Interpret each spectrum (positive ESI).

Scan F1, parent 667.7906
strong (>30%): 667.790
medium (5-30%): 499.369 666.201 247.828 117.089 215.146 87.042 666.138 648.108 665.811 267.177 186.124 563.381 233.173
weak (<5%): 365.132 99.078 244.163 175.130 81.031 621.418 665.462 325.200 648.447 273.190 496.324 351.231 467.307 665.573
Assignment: Reads as inorganic or metal-containing ion. A better scan would help confirm this. Estimated probability 0.78. Retention time: 595 s.

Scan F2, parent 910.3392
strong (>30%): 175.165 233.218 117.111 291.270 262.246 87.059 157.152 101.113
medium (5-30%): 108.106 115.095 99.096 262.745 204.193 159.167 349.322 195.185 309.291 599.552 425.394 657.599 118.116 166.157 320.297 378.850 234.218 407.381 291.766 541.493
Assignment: Fragments with one fitting formula: 166.157 C11H20N+. Retention time: 575 s.

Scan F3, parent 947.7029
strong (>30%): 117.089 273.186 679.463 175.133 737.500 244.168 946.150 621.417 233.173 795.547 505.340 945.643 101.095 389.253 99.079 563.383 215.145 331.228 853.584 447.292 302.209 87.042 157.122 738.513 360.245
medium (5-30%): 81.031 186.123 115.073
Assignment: Fragments with one fitting formula: 157.122 C9H17O2+. Retention time: 590 s.

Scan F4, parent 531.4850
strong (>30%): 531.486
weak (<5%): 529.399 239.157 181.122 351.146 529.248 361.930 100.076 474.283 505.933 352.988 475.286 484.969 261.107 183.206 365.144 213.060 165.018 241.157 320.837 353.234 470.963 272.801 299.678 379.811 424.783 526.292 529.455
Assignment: Ion formula probably C32H64N2NaO2+. Another ion of the same compound would help confirm this. Retention time: 581 s.

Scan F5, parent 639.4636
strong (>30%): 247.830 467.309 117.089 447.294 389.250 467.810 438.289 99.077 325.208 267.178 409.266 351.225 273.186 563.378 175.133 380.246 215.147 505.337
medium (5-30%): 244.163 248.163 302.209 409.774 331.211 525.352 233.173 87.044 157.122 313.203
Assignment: Fragments with one fitting formula: 157.122 C9H17O2+, 87.044 C4H7O2+. Retention time: 587 s.

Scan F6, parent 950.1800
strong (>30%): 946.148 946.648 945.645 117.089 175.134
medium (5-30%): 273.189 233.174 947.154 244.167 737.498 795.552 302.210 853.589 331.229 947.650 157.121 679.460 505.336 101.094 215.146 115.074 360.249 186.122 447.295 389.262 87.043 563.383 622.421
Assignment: Fragments with one fitting formula: 87.043 C4H7O2+. Retention time: 586 s.

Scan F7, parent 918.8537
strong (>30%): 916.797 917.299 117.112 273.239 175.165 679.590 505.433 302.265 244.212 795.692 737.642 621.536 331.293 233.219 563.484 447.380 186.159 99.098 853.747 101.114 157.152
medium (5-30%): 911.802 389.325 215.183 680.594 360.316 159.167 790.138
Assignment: Fragments with one fitting formula: 117.112 C4H13N4+. Retention time: 575 s.

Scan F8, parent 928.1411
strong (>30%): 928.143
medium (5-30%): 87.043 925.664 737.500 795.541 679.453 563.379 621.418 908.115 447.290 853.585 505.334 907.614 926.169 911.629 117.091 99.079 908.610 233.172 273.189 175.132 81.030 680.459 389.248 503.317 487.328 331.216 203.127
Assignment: Fragments with one fitting formula: 117.091 C6H13O2+, 87.043 C4H7O2+. Retention time: 581 s.

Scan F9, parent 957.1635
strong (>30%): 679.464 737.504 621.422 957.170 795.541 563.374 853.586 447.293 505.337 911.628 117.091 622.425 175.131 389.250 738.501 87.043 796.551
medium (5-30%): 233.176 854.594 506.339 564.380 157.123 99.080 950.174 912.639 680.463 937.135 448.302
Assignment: Fragments with one fitting formula: 117.091 C6H13O2+, 99.080 C6H11O+, 87.043 C4H7O2+. Retention time: 591 s.

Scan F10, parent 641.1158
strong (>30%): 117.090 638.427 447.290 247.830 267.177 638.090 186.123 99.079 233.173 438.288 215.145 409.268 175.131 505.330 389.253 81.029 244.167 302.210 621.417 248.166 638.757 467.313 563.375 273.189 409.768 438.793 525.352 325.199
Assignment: Ion formula probably C30H25O16+. A better scan would help confirm this. Some main peaks are unassigned, so the spectrum may be mixed. Retention time: 586 s.

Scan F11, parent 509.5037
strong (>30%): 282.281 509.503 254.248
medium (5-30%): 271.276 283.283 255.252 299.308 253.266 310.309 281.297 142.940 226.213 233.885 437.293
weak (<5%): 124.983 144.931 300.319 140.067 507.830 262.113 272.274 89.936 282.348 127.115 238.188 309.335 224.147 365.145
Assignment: The ion is C32H65N2O2+. A better scan would help confirm this. Retention time: 582 s.

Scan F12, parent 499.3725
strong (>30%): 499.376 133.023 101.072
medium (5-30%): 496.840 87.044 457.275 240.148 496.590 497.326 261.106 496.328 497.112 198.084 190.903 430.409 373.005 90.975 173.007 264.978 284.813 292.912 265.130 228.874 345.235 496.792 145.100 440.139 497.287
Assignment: Fragments with one fitting formula: 145.100 C11H13+, 87.044 C4H7O2+. Retention time: 595 s.

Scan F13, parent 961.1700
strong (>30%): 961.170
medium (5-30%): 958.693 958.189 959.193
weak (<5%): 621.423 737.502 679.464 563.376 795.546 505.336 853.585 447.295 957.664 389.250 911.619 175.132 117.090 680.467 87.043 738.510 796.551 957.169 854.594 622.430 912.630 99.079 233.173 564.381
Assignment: Fragments with one fitting formula: 117.090 C6H13O2+, 87.043 C4H7O2+. Retention time: 589 s.

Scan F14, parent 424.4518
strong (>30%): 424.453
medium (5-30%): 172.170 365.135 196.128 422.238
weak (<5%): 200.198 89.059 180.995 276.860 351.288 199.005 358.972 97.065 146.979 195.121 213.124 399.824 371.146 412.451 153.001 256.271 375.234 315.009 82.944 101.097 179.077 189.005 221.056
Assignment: Fragments with one fitting formula: 97.065 C6H9O+, 89.059 C4H9O2+. Possible markers: 89.059 (polyethylene glycol unit). Retention time: 598 s.

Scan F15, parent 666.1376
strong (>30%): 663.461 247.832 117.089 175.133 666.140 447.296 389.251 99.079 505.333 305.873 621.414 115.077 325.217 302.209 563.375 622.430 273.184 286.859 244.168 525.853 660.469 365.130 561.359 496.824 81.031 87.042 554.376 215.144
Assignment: Reads as inorganic or metal-containing ion. A better scan would help confirm this. Estimated probability 0.75. Retention time: 597 s.

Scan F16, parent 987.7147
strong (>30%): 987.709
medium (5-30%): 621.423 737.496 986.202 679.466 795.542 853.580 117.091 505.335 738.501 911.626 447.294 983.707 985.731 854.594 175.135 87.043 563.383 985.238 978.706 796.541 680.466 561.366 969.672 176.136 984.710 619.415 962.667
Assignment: Fragments with one fitting formula: 117.091 C6H13O2+, 87.043 C4H7O2+. Retention time: 597 s.

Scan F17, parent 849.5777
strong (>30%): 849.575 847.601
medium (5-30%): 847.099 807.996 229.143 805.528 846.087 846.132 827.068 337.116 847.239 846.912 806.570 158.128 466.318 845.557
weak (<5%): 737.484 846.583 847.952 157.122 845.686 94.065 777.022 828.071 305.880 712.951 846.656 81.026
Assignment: Losses from the precursor: HNCO to 806.570. Fragments with one fitting formula: 158.128 C7H16N3O+, 157.122 C9H17O2+, 94.065 C6H8N+. Retention time: 588 s.

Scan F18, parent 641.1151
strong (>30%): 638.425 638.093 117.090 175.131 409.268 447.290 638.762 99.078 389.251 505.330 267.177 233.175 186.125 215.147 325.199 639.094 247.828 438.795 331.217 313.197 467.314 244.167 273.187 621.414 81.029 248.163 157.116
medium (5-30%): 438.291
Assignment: Ion formula probably C30H25O16+. A better scan would help confirm this. Some main peaks are unassigned, so the spectrum may be mixed. Retention time: 585 s.

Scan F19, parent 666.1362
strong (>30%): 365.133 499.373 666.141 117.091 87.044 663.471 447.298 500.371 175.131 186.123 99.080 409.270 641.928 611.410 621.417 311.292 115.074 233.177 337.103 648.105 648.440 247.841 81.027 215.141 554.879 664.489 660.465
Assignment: Reads as inorganic or metal-containing ion. A better scan would help confirm this. Estimated probability 0.75. Retention time: 594 s.

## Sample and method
Source: Homo sapiens
Instrument: maXis
Material: feces
Study: Danone fermentation study
Repository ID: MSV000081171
